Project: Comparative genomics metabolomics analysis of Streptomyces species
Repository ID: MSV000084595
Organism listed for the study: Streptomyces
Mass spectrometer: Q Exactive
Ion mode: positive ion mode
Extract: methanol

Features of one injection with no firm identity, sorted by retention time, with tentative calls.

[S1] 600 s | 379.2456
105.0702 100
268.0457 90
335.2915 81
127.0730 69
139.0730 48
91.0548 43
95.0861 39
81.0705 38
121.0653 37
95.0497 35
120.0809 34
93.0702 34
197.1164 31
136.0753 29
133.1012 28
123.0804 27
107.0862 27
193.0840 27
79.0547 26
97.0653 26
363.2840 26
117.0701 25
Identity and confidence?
Small ions: 133.1012 C10H13+, 123.0804 C8H11O+, 121.0653 C8H9O+, 120.0809 C8H10N+, 117.0701 C9H9+, 107.0862 C8H11+, 105.0702 C8H9+, 97.0653 C6H9O+, 95.0861 C7H11+, 95.0497 C6H7O+, 93.0702 C7H9+, 91.0548 C7H7+, 81.0705 C6H9+, 79.0547 C6H7+.

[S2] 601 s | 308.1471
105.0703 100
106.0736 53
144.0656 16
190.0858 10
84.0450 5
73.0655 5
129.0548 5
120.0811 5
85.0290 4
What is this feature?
Small ions: 144.0656 C6H10NO3+, 105.0703 C8H9+, 84.0450 C4H6NO+.

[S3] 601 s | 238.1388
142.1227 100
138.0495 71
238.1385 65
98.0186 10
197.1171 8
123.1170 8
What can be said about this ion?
Small ions: 123.1170 C9H15+.

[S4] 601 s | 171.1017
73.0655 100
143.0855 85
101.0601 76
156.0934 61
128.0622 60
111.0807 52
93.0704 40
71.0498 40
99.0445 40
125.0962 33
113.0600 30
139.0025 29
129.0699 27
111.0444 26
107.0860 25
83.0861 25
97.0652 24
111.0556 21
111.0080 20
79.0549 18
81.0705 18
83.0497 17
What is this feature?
Losses from the precursor: CH2O2 to 125.0962, C2H4O2 to 111.0807, CH2O2 + H2O to 107.0860. Small ions: 125.0962 C8H13O+, 113.0600 C6H9O2+, 111.0807 C7H11O+, 111.0556 C5H7N2O+, 111.0444 C6H7O2+, 107.0860 C8H11+, 101.0601 C5H9O2+, 99.0445 C5H7O2+, 97.0652 C6H9O+, 93.0704 C7H9+, 83.0861 C6H11+, 83.0497 C5H7O+, 81.0705 C6H9+, 79.0549 C6H7+, 73.0655 C4H9O+, 71.0498 C4H7O+.

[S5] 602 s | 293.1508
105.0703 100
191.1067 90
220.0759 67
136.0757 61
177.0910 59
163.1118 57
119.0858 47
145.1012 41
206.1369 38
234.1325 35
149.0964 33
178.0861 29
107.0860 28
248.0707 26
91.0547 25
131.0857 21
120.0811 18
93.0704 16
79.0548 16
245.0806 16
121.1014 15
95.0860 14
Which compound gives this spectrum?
Small ions: 149.0964 C10H13O+, 145.1012 C11H13+, 136.0757 C8H10NO+, 131.0857 C10H11+, 121.1014 C9H13+, 120.0811 C8H10N+, 119.0858 C9H11+, 107.0860 C8H11+, 105.0703 C8H9+, 95.0860 C7H11+, 93.0704 C7H9+, 91.0547 C7H7+, 79.0548 C6H7+.

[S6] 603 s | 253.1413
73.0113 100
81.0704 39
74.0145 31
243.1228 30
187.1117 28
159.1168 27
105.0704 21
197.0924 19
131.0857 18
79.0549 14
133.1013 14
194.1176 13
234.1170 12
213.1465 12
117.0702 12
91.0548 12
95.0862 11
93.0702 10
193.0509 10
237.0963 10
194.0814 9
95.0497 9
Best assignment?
The ion is C12H22NaO4+. Another ion of the same compound would help confirm this.

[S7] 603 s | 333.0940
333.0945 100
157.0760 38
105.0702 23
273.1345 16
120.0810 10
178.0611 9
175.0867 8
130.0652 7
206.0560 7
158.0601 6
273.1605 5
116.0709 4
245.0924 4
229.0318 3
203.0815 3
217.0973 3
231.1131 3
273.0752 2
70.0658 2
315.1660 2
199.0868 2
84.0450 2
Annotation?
Small ions: 157.0760 C10H9N2+, 130.0652 C9H8N+, 120.0810 C8H10N+, 116.0709 C5H10NO2+, 105.0702 C8H9+.

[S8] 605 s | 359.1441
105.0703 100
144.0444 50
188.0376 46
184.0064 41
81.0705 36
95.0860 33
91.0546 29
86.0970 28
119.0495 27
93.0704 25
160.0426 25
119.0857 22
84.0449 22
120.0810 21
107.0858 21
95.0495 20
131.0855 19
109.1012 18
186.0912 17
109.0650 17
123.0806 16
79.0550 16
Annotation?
Ion C15H23N2O8+, likely [M+H]+ of C15H22N2O8; structure open. A better scan would help confirm this.
Peak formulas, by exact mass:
79.0550: C6H7+
81.0705: C6H9+
84.0449: C4H6NO+
86.0970: C5H12N+
91.0546: C7H7+
93.0704: C7H9+
95.0495: C6H7O+
95.0860: C7H11+
105.0703: C8H9+
107.0858: C8H11+
109.0650: C7H9O+
109.1012: C8H13+
119.0495: C8H7O+
119.0857: C9H11+
120.0810: C8H10N+
123.0806: C8H11O+
131.0855: C10H11+
144.0444: C9H6NO+
186.0912: C12H12NO+ (C3H11NO7 lost)

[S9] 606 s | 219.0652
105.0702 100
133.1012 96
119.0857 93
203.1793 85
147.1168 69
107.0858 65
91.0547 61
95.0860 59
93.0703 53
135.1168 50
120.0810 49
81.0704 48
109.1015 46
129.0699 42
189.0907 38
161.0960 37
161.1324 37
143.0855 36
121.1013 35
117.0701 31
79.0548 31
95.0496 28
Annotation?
Small ions: 143.0855 C11H11+, 129.0699 C10H9+, 117.0701 C9H9+, 105.0702 C8H9+, 95.0496 C6H7O+, 93.0703 C7H9+, 91.0547 C7H7+, 81.0704 C6H9+, 79.0548 C6H7+.

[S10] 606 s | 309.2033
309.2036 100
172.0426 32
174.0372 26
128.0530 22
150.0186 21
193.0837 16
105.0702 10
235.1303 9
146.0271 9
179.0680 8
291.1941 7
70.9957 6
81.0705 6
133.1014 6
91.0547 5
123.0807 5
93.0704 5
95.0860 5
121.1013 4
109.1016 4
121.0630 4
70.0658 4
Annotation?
Losses from the precursor: H2O to 291.1941. Small ions: 109.1016 C8H13+, 105.0702 C8H9+, 95.0860 C7H11+, 93.0704 C7H9+, 91.0547 C7H7+, 81.0705 C6H9+, 70.0658 C4H8N+.

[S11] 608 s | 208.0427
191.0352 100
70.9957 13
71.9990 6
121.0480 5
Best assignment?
Ion formula probably C10H10NO2S+. Much of the strong signal is not assigned to this ion.

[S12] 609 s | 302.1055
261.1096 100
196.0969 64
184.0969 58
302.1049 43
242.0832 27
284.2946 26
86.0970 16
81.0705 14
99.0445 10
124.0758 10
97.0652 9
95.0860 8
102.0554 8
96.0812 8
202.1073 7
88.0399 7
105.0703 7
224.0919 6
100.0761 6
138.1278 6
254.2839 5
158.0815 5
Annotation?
Small ions: 158.0815 C7H12NO3+, 138.1278 C9H16N+, 124.0758 C7H10NO+, 105.0703 C8H9+, 102.0554 C4H8NO2+, 100.0761 C5H10NO+, 99.0445 C5H7O2+, 97.0652 C6H9O+, 96.0812 C6H10N+, 95.0860 C7H11+, 88.0399 C3H6NO2+, 86.0970 C5H12N+, 81.0705 C6H9+.

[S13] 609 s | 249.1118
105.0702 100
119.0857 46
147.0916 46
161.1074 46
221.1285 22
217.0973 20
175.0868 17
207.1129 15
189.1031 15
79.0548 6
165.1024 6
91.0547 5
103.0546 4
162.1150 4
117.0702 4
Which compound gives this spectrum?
The ion is C14H17O4+.

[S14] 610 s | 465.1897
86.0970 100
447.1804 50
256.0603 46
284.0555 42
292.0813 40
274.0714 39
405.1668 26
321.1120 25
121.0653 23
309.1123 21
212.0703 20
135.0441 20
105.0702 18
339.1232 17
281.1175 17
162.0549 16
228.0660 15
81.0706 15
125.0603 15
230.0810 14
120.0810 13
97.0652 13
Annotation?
Losses from the precursor: H2O to 447.1804. Small ions: 125.0603 C7H9O2+, 121.0653 C8H9O+, 120.0810 C8H10N+, 105.0702 C8H9+, 97.0652 C6H9O+, 86.0970 C5H12N+, 81.0706 C6H9+. Candidate ion formulas, none certain: C21H30N4O6P+ (score 0.16, explains 95%).

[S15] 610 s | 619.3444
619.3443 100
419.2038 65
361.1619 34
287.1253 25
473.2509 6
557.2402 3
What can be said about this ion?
Ion C32H52NaO10+, likely [M+Na]+ of C32H52O10; structure open.
Peak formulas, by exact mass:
287.1253: C15H20NaO4+
361.1619: C18H26NaO6+
419.2038: C21H32NaO7+
473.2509: C25H38NaO7+ (C7H14O3 lost)
619.3443: C32H52NaO10+ (precursor)

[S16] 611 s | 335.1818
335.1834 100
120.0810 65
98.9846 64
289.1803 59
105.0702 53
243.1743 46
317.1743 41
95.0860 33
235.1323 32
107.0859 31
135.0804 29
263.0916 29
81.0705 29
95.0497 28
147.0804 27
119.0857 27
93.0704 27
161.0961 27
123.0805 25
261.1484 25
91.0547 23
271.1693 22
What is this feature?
Ion formula probably C14H27N2O7+. Another ion of the same compound would help confirm this.
Peak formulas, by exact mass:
81.0705: C6H9+
91.0547: C7H7+
93.0704: C7H9+
95.0497: C6H7O+
95.0860: C7H11+
105.0702: C8H9+
107.0859: C8H11+
119.0857: C9H11+
120.0810: C8H10N+
123.0805: C8H11O+
135.0804: C9H11O+
147.0804: C10H11O+ (C4H16N2O6 lost)
161.0961: C11H13O+ (C3H14N2O6 lost)
335.1834: C14H27N2O7+ (precursor)

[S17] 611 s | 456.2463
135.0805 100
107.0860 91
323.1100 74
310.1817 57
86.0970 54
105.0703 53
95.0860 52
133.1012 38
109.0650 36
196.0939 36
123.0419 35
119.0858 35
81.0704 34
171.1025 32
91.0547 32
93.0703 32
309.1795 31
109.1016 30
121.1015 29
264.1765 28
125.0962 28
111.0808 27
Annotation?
Small ions: 171.1025 C9H15O3+, 135.0805 C9H11O+, 133.1012 C10H13+, 125.0962 C8H13O+, 121.1015 C9H13+, 119.0858 C9H11+, 111.0808 C7H11O+, 109.1016 C8H13+, 109.0650 C7H9O+, 107.0860 C8H11+, 105.0703 C8H9+, 95.0860 C7H11+, 93.0703 C7H9+, 91.0547 C7H7+, 86.0970 C5H12N+, 81.0704 C6H9+.

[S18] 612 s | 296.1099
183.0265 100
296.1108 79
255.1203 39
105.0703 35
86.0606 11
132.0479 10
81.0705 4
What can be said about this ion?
Ion formula probably C12H19NNaO6+. Another ion of the same compound would help confirm this.
Peak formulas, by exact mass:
81.0705: C6H9+
86.0606: C4H8NO+
105.0703: C8H9+ (C4H10NNaO6 lost)
183.0265: C6H8NaO5+ (C6H11NO lost)
296.1108: C12H19NNaO6+ (precursor)

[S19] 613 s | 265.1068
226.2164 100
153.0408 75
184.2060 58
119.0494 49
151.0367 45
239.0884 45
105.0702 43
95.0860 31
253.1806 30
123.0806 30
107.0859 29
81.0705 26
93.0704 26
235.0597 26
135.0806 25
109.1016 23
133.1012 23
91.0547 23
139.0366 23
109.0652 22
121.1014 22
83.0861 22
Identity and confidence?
Ion formula probably C14H17O5+.
Peak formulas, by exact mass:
81.0705: C6H9+ (C8H8O5 lost)
83.0861: C6H11+ (C8H6O5 lost)
91.0547: C7H7+ (C7H10O5 lost)
93.0704: C7H9+ (C7H8O5 lost)
95.0860: C7H11+ (C7H6O5 lost)
105.0702: C8H9+ (C6H8O5 lost)
107.0859: C8H11+ (C6H6O5 lost)
109.0652: C7H9O+ (C7H8O4 lost)
109.1016: C8H13+ (C6H4O5 lost)
119.0494: C8H7O+ (C6H10O4 lost)
121.1014: C9H13+ (C5H4O5 lost)
123.0806: C8H11O+ (C6H6O4 lost)
133.1012: C10H13+ (C4H4O5 lost)
135.0806: C9H11O+ (C5H6O4 lost)
235.0597: C12H11O5+ (C2H6 lost)

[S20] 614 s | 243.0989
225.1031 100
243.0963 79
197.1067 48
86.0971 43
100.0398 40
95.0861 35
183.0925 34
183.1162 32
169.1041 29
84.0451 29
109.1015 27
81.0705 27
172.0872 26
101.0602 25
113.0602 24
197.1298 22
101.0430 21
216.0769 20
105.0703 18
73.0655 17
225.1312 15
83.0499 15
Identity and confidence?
Small ions: 172.0872 C10H10N3+, 113.0602 C6H9O2+, 109.1015 C8H13+, 105.0703 C8H9+, 101.0602 C5H9O2+, 100.0398 C4H6NO2+, 95.0861 C7H11+, 86.0971 C5H12N+, 84.0451 C4H6NO+, 83.0499 C5H7O+, 81.0705 C6H9+, 73.0655 C4H9O+.

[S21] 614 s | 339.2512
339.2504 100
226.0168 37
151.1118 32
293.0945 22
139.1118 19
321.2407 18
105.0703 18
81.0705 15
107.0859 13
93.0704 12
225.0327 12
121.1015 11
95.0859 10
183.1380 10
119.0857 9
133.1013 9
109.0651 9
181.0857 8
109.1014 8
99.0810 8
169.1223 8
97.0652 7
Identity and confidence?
Losses from the precursor: H2O to 321.2407. Small ions: 151.1118 C10H15O+, 139.1118 C9H15O+, 133.1013 C10H13+, 121.1015 C9H13+, 119.0857 C9H11+, 109.1014 C8H13+, 109.0651 C7H9O+, 107.0859 C8H11+, 105.0703 C8H9+, 99.0810 C6H11O+, 97.0652 C6H9O+, 95.0859 C7H11+, 93.0704 C7H9+, 81.0705 C6H9+.

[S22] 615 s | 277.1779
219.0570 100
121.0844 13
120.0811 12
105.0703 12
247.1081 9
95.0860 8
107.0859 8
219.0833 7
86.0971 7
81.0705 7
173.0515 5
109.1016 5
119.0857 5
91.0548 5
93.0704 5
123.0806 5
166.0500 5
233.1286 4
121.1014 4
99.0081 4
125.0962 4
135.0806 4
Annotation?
Small ions: 123.0806 C8H11O+, 109.1016 C8H13+, 107.0859 C8H11+, 95.0860 C7H11+, 93.0704 C7H9+, 86.0971 C5H12N+, 81.0705 C6H9+.
